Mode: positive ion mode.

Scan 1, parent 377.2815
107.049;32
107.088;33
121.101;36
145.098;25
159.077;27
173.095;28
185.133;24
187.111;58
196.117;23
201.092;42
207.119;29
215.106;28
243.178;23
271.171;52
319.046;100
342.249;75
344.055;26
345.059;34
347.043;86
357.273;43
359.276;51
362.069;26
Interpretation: Tentative composition C22H37N2O3+. A better scan would help confirm this. tR 361 s.

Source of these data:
Organisms in the study include: Homo sapiens, Rattus norvegicus
Acquired on: maXis
Preparation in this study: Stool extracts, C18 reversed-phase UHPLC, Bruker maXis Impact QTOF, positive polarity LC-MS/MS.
Material: stool
Method: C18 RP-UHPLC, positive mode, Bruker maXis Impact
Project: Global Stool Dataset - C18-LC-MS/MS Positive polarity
Tags: Stool
Accession: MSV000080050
